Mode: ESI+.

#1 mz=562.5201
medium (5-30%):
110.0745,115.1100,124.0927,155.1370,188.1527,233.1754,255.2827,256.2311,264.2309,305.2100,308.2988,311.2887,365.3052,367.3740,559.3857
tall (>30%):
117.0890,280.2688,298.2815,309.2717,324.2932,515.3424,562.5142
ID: Best ion formula, uncertain: C36H68NO3+. This scan alone may not settle the call. Much of the strong signal is not assigned to this ion. Retention time: 544 s.

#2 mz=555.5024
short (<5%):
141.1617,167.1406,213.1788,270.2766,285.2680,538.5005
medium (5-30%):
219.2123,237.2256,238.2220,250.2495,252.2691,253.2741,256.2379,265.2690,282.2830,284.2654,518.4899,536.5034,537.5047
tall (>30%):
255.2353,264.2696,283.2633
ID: Best ion formula, uncertain: C34H67O5+. This scan alone may not settle the call. Much of the strong signal is not assigned to this ion. Retention time: 576 s.

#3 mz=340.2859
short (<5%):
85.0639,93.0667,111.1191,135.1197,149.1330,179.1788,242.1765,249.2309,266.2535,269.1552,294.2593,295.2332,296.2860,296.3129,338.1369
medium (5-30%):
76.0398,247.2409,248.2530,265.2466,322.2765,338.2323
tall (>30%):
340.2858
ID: Best ion formula, uncertain: C20H38NO3+. Retention time: 418 s.

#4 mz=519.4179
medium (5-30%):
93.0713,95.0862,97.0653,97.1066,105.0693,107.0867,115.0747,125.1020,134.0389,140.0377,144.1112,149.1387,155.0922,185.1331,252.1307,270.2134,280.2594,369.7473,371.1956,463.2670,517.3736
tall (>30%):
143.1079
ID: Fragments with one fitting formula: 149.1387 C5H17N4O+, 107.0867 C8H11+, 97.0653 C6H9O+, 95.0862 C7H11+. Retention time: 528 s.

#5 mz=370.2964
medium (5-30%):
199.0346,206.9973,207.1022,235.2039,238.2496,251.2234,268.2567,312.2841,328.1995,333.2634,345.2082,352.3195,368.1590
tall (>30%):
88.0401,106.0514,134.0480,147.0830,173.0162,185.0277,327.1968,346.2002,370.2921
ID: Ion formula C21H40NO4+; adduct and structure open. This scan alone may not settle the call. Much of the strong signal is not assigned to this ion. Retention time: 367 s.

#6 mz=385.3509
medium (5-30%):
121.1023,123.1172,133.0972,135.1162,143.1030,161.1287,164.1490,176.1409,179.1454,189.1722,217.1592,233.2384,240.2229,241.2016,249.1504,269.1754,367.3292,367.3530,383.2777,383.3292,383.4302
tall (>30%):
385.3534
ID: Fragments with one fitting formula: 123.1172 C9H15+, 121.1023 C9H13+. Retention time: 542 s.

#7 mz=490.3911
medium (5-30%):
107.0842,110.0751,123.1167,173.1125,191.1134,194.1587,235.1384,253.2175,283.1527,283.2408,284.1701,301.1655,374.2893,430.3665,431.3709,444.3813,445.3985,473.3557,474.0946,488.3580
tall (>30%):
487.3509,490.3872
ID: Best ion formula, uncertain: C30H52NO4+. This scan alone may not settle the call. Retention time: 394 s.

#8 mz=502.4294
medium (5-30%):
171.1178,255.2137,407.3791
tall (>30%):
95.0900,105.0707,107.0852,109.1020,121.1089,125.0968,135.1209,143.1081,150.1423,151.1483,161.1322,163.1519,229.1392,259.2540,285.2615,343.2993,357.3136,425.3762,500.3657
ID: Fragments with one fitting formula: 161.1322 C12H17+, 151.1483 C11H19+, 125.0968 C8H13O+, 109.1020 C8H13+, 107.0852 C8H11+, 105.0707 C8H9+. Retention time: 546 s.

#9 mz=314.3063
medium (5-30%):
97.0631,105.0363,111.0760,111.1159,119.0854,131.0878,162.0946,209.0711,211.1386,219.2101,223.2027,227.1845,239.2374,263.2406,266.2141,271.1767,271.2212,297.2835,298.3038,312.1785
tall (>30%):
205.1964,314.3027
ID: Best ion formula, uncertain: C19H40NO2+. Much of the strong signal is not assigned to this ion. Retention time: 429 s.

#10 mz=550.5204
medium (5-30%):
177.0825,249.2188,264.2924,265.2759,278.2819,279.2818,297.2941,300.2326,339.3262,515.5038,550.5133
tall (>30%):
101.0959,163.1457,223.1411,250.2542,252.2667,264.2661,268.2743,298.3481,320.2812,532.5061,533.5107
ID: Best ion formula, uncertain: C35H68NO3+. Retention time: 586 s.

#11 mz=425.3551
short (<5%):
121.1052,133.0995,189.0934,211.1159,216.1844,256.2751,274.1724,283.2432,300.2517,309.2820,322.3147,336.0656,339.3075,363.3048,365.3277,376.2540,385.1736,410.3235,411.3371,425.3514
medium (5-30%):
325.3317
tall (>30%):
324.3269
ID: Candidate ion formulas, none certain: C28H45N2O+, score 0.08. Retention time: 384 s.

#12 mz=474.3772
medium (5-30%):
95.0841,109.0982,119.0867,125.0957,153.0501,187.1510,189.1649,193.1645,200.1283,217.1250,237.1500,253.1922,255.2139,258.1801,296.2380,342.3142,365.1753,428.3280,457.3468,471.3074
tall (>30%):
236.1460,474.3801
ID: Best ion formula, uncertain: C26H52NO6+. This scan alone may not settle the call. Retention time: 376 s.

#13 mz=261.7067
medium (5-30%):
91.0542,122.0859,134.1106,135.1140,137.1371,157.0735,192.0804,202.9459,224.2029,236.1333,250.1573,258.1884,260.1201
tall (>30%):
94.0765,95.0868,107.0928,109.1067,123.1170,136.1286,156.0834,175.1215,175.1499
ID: Unknown. Retention time: 379 s.

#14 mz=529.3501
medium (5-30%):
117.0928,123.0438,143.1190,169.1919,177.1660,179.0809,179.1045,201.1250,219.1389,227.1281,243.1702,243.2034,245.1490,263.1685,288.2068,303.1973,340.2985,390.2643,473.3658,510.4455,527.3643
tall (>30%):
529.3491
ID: Best ion formula, uncertain: C30H50NaO6+. This scan alone may not settle the call. Retention time: 474 s.

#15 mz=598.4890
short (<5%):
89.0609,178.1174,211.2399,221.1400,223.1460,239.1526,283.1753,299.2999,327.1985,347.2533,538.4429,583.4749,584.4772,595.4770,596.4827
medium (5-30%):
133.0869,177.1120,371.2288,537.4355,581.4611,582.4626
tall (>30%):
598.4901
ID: C31H68NO9+; most likely C31H64O9 as [M+NH4]+. No structure assigned. Likely class: Organooxygen compounds. (p = 0.78). Retention time: 460 s.
Candidates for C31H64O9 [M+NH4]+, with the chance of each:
  51% CCCCCCCCCCCCCCCOCCOCCOCCOCCOCCOCCOCCOCCO
  49% not listed
Annotated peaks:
  598.4901 = precursor
  581.4611 = C31H65O9+ (loss of NH3)
  537.4355 = C29H61O8+ (loss of C2H7NO)
  371.2288 = C16H35O9+
  283.1753 = C12H27O7+

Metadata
Organism: Homo sapiens
Mass spectrometer: maXis
Preparation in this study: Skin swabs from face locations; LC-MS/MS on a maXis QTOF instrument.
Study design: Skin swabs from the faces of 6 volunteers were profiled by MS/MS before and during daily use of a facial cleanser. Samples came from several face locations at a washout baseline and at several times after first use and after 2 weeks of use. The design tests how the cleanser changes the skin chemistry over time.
Treatment: Colgate facial cleanser
Time: day 14, 0 hours after use
Material: facial skin swab
Data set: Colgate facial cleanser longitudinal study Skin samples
Keywords: Facial cleanser, skin, temporal
